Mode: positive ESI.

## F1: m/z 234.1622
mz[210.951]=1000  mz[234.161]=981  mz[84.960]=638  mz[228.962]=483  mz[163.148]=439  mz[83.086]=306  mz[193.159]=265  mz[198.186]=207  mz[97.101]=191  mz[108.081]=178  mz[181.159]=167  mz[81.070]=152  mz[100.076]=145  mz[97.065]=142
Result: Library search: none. Formula: undetermined. Low-mass fragments fit 163.148 C12H19+, 108.081 C7H10N+, 100.076 C5H10NO+, 97.101 C7H13+, 83.086 C6H11+, 81.070 C6H9+. Eluted at 589 s.

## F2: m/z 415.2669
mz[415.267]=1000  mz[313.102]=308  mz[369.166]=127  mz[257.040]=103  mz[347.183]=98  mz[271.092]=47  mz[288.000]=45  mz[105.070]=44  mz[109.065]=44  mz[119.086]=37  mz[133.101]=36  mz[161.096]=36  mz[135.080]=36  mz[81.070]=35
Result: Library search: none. Formula: undetermined. Low-mass fragments fit 135.080 C9H11O+, 133.101 C10H13+, 119.086 C9H11+, 109.065 C7H9O+, 105.070 C8H9+, 81.070 C6H9+. Eluted at 607 s.

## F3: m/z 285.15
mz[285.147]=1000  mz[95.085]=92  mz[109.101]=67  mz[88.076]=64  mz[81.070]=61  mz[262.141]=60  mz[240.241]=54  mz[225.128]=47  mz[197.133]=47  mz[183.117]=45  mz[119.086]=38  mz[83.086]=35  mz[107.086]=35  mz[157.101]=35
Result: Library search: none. Formula: undetermined. Low-mass fragments fit 157.101 C12H13+, 119.086 C9H11+, 109.101 C8H13+, 107.086 C8H11+, 95.085 C7H11+, 88.076 C4H10NO+, 83.086 C6H11+, 81.070 C6H9+. Eluted at 594 s.

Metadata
Species named by the depositors: Pseudonitzschia
MS platform: Q-Exactive
Sample: extract: unfiltered; setting: coastal seawater site; material: coastal seawater dissolved organic matter
Project: Pseudonitzschia Metabolomes
